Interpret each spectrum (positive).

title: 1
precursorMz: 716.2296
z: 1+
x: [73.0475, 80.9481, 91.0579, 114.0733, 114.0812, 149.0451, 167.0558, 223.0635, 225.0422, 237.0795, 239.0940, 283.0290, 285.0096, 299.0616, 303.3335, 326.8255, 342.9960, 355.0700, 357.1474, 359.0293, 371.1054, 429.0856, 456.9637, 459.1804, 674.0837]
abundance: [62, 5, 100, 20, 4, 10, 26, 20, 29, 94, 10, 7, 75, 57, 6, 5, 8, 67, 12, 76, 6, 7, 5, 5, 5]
Likely siloxane background ion. (p = 0.95). Observed at 12.4 min.

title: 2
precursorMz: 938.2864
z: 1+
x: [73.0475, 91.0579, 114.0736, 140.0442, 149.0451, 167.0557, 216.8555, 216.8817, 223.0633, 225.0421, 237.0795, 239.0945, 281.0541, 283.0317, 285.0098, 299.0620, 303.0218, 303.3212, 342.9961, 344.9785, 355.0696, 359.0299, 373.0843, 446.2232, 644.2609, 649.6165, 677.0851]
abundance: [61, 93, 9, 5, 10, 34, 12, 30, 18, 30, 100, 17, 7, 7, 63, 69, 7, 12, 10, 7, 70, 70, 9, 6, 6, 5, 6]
Likely siloxane background ion. (p = 0.95). Observed at 11.8 min.

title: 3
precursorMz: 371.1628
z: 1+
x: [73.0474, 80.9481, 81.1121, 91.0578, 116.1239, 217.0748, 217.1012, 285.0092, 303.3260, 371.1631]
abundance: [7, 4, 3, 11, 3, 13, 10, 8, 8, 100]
Likely siloxane background ion. A better scan would help confirm this. (p = 0.93). Observed at 12.3 min.

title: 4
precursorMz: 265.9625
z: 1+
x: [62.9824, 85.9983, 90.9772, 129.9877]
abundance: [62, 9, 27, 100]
Likely inorganic or metal-containing ion. (p = 0.80). Observed at 12.2 min.

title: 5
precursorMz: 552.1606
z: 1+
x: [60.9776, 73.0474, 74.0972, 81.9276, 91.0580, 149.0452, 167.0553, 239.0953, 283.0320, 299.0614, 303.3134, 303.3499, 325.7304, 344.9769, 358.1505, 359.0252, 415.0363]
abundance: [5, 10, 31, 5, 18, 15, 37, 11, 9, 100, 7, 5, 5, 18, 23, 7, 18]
Likely siloxane background ion. (p = 0.95). Observed at 12.2 min.

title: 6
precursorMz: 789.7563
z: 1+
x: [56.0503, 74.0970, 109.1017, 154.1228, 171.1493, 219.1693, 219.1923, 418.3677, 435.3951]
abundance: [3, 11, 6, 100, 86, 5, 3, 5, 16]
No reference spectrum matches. No formula scored well. By mass alone: 171.1493 C9H19N2O+, 154.1228 C9H16NO+, 109.1017 C8H13+, 74.0970 C4H12N+. Observed at 12.0 min.

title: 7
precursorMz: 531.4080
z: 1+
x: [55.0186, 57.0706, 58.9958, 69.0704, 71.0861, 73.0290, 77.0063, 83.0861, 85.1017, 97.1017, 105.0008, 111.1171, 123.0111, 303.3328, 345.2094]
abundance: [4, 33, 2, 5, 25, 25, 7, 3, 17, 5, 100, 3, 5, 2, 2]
[M+H]+ of C30H58O5S; probably CCCCCCCCCCCCOC(=O)CCSCCC(=O)OCCCCCCC(O)CCCCC or a near isomer. (p = 0.87). Observed at 12.5 min.
Fragment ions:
- 123.0111 = C3H7O3S+
- 105.0008 = C3H5O2S+
- 97.1017 = C7H13+
- 85.1017 = C6H13+
- 77.0063 = C2H5OS+
- 73.0290 = C3H5O2+
- 71.0861 = C5H11+
- 69.0704 = C5H9+
- 57.0706 = C4H9+
Candidates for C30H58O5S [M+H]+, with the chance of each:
- Didodecyl 3,3'-sulphinylbispropionate, CCCCCCCCCCCCOC(=O)CC[S+]([O-])CCC(=O)OCCCCCCCCCCCC 0.30
- CCCCCCCCCCCCOC(=O)CCSCCC(=O)OCCCCCCC(O)CCCCC 0.05
- CCCCCCCCCCCCOC(=O)CCSCC(O)C(=O)OCCCCCCCCCCCC 0.04
- CC(C)CCCCCCCCCOC(=O)CC[S+]([O-])CCC(=O)OCCCCCCCCCC(C)C (in silico) 0.03
- CCCCCCCCCCCCOC(=O)CCSCCC(=O)OCCCCCCCCCCCCO (in silico) 0.03
- none of these 0.55

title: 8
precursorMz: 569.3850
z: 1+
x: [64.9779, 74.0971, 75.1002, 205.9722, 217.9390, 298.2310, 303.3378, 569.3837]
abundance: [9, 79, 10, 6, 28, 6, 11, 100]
Ion formula C30H58NaO6S+; adduct and structure open. Another ion of the same compound would help confirm this. Much of the strong signal is not assigned to this ion. Observed at 12.2 min.

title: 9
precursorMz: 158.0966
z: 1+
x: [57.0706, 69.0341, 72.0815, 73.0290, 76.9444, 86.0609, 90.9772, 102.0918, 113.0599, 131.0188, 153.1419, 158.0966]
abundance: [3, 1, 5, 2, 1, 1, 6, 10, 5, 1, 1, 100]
Tentative composition C11H12N+. Possibly formed in the source. Observed at 12.0 min.

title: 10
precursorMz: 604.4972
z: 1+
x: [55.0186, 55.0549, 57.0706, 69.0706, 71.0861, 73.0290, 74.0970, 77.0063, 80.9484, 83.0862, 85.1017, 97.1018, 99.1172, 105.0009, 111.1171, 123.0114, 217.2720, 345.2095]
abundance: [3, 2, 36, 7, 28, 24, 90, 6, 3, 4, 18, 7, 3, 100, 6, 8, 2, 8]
Tentative composition C34H70NO5S+. (p = 0.64). Observed at 12.5 min.
Fragment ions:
- 123.0114 = C3H7O3S+
- 111.1171 = C8H15+
- 105.0009 = C3H5O2S+
- 97.1018 = C7H13+
- 85.1017 = C6H13+
- 83.0862 = C6H11+
- 77.0063 = C2H5OS+
- 73.0290 = C3H5O2+
- 71.0861 = C5H11+
- 69.0706 = C5H9+
- 57.0706 = C4H9+

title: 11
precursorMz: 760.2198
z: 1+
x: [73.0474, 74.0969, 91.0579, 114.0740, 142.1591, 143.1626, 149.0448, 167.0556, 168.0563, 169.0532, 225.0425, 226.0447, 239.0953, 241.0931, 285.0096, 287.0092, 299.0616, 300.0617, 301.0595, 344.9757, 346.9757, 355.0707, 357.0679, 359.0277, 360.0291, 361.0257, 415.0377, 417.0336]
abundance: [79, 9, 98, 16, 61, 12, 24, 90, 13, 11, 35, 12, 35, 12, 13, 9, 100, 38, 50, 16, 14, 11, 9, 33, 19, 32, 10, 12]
Likely siloxane background ion. (p = 0.95). Observed at 12.5 min.

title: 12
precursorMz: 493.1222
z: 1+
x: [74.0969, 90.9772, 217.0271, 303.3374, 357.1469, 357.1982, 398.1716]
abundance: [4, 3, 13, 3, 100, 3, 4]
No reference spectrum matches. Candidate ion formulas, none certain: C23H22N2NaO9+ (score 0.35, explains 58%). Observed at 12.2 min.

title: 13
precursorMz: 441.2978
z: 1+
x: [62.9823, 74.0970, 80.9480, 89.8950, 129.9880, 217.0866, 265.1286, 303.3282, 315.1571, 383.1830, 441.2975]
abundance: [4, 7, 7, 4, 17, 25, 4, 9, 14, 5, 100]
Tentative composition C26H42NaO4+. A better scan would help confirm this. Observed at 11.9 min.

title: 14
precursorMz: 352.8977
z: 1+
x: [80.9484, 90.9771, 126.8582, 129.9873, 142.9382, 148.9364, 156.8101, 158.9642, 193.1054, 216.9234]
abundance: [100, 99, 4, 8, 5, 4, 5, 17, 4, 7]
Likely inorganic or metal-containing ion. (p = 0.80). Observed at 12.2 min.

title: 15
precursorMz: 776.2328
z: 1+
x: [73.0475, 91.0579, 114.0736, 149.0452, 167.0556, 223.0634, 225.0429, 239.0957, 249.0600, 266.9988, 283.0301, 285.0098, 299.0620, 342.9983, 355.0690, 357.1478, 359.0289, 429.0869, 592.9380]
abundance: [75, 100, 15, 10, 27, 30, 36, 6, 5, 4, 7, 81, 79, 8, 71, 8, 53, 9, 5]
Likely siloxane background ion. (p = 0.95). Observed at 11.9 min.

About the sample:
Source given for the study: environmental samples
MS platform: Q Exactive HF
Preparation in this study: Seawater DOM solid-phase extracted on PPL cartridges; LC-MS/MS in positive mode on a Q Exactive HF.
Sample: method: LC-MS/MS positive mode, Q Exactive HF; extract: PPL solid-phase extraction; material: seawater dissolved organic matter; setting: incubation experiment E2
Title: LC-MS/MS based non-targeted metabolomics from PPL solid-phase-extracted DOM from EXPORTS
